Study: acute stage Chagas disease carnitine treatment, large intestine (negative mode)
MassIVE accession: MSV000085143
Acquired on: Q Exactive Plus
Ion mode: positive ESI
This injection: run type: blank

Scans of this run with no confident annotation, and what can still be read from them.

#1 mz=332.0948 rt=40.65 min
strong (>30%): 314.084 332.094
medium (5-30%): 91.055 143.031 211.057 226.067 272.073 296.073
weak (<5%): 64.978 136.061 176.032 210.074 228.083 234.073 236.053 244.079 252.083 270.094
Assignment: Tentatively N-acetylneuraminate, CC(=O)NC1C(O)CC(O)(C(=O)O)OC1C(O)C(O)CO (C11H19NO9, [M+Na]+).

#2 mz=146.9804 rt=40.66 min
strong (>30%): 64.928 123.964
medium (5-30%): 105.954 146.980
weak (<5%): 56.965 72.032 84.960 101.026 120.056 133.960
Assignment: Probably not a sample metabolite as such: magnesium adduct ion, MgC2H4N2O2Cl+.

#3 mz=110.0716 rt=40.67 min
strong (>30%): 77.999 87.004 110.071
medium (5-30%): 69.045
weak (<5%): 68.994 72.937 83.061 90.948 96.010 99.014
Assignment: Tentative composition C5H8N3+. The call may need more than this one scan. Much of the strong signal is not assigned to this ion.

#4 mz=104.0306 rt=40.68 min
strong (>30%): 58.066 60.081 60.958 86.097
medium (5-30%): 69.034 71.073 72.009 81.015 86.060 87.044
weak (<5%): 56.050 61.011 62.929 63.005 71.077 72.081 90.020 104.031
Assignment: No annotation.

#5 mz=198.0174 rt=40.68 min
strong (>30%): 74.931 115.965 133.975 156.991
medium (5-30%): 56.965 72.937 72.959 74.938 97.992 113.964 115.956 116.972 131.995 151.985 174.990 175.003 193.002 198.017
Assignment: Reads as inorganic or metal-containing ion.

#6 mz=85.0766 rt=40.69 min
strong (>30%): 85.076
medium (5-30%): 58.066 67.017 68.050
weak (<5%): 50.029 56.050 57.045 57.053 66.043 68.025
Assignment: Mass differences fit NH3 to 68.050, HCN to 58.066.

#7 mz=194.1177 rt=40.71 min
strong (>30%): 135.044 [C8H7O2+ (loss of C3H9N)] 194.117 [C11H16NO2+ (precursor)]
medium (5-30%): 58.066 [C3H8N+] 107.049 [C7H7O+ (loss of C4H9NO)]
weak (<5%): 56.965 59.074 134.096 176.070
Assignment: Tentatively (4-carboxyphenyl)methyl-trimethylazanium, C[N+](C)(C)Cc1ccc(C(=O)O)cc1 (C11H16NO2, [M]+).
Chance of each structure for C11H16NO2 [M]+: (4-carboxyphenyl)methyl-trimethylazanium, C[N+](C)(C)Cc1ccc(C(=O)O)cc1: 58% | (3-carboxyphenyl)methyl-trimethylazanium, C[N+](C)(C)Cc1cccc(C(=O)O)c1: 6% | not listed: 36%

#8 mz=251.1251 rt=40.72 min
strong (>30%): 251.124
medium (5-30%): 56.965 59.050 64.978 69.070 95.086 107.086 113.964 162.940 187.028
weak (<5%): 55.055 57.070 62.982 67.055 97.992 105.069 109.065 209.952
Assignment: Tentative composition C12H20NaO4+. The call may need more than this one scan.

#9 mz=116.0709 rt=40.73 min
strong (>30%): 70.066 [C4H8N+ pyrrolinium (proline/pyrrolidine immonium)]
medium (5-30%): 74.097 74.938 116.071 [C5H10NO2+ (precursor)]
weak (<5%): 57.935 58.066 60.045 67.935 71.050 72.081 74.024 74.061 75.002 88.076 92.948 98.060 98.071 98.097
Assignment: [M+H]+ of C5H9NO2, probably Proline, O=C(O)C1CCCN1. Class: Carboxylic acids and derivatives.
Chance of each structure for C5H9NO2 [M+H]+: Proline, O=C(O)C1CCCN1: 81% | 2-(prop-1-enylamino)acetic acid, CC=CNCC(=O)O: 3% | not listed: 16%

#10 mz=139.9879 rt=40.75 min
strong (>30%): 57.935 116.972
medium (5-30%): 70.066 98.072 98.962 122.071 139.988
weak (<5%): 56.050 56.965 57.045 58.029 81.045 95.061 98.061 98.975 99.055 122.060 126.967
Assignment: Unassigned.

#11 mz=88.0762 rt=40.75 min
strong (>30%): 88.076 [C4H10NO+ (precursor)]
medium (5-30%): 58.066 [C3H8N+ (loss of CH2O)] 60.081 [C3H10N+ (loss of CO)] 70.066 [C4H8N+ (loss of H2O)]
weak (<5%): 53.039 [C4H5+ (loss of H2O + NH3)] 60.045 [C2H6NO+ (loss of C2H4)] 71.013 71.050 [C4H7O+ (loss of NH3)] 71.061 71.086 73.053
Assignment: Likely formula C4H9NO ([M+H]+, ion C4H10NO+).
Chance of each structure for C4H9NO [M+H]+: 2-methylazetidin-2-ol, CC1(O)CCN1: 7% | 3-aminobut-3-en-2-ol, C=C(N)C(C)O: 5% | 1-imino-2-methylpropan-2-ol, CC(C)(O)C=N: 3% | not listed: 85%

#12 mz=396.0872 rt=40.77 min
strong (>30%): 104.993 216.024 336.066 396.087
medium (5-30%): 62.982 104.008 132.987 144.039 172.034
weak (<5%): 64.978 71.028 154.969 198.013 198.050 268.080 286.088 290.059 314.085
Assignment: Mass differences fit C2H4O2 to 336.066, C6H12O6 to 216.024.

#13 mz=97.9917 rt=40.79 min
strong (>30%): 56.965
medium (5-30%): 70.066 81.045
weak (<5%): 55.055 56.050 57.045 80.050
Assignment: Reads as inorganic or metal-containing ion.

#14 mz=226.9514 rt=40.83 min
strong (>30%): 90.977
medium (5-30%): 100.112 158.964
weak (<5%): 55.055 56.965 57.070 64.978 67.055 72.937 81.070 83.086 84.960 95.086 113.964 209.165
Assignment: Probably not a sample metabolite as such: salt cluster ion, C3H3O6Na4+.

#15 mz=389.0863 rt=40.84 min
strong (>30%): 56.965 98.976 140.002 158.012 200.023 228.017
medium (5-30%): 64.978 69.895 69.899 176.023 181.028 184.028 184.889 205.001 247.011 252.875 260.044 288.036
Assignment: Probably not a sample metabolite as such: calcium adduct ion, CaC13H21N2O9+.

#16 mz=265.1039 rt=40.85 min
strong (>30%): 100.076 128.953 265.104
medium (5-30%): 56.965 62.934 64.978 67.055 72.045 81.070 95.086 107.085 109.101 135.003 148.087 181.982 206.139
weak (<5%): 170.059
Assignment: By mass alone: 148.087 C8H10N3+, 109.101 C8H13+, 81.070 C6H9+, 72.045 C3H6NO+.

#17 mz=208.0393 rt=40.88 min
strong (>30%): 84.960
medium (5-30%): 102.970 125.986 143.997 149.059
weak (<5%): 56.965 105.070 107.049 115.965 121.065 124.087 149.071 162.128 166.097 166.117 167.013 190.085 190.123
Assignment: Reads as inorganic or metal-containing ion.

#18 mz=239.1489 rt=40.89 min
strong (>30%): 56.965 89.060 [C4H9O2+] 133.086 [C6H13O3+] 192.911
medium (5-30%): 57.070 [C4H9+] 62.982 64.978 67.055 [C5H7+] 81.070 [C6H9+] 84.960 95.086 [C7H11+] 97.102 [C7H13+] 174.901 174.992 193.001 210.922 215.927 239.147 [C10H23O6+ (precursor)]
Assignment: [M+H]+ of C10H22O6; a weak lead is pentaethylene glycol, OCCOCCOCCOCCOCCO or something close to it.
Chance of each structure for C10H22O6 [M+H]+: pentaethylene glycol, OCCOCCOCCOCCOCCO: 31% | not listed: 69%

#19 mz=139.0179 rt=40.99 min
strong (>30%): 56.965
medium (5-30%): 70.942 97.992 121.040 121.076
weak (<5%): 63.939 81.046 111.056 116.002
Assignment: Probably not a sample metabolite as such: calcium adduct ion, CaC4H7N2O+. This scan alone may not settle the call.

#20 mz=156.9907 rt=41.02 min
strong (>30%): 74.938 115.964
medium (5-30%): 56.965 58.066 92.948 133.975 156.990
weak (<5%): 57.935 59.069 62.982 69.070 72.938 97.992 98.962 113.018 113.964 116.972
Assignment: Reads as inorganic or metal-containing ion.

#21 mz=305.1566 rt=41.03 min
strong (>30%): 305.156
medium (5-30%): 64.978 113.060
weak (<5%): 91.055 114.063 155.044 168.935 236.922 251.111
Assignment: By mass alone: 113.060 C6H9O2+, 91.055 C7H7+.

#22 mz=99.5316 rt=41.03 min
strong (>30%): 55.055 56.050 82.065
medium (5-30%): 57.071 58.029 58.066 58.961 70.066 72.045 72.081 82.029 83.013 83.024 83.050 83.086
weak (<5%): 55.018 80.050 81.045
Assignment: No confident match or formula.

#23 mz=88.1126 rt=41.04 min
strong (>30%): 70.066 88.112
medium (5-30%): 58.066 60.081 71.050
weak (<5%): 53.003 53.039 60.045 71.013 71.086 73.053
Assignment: Likely formula C5H13N ([M+H]+, ion C5H14N+).

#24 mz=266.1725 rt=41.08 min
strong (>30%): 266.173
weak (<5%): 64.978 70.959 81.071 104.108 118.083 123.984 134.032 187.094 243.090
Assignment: Ion formula C13H25NNaO3+; adduct and structure open. This ion alone may not settle the call.

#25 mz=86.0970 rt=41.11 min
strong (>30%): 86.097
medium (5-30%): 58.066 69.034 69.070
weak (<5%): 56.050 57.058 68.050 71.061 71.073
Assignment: Mass differences fit NH3 to 69.070, C2H4 to 58.066.
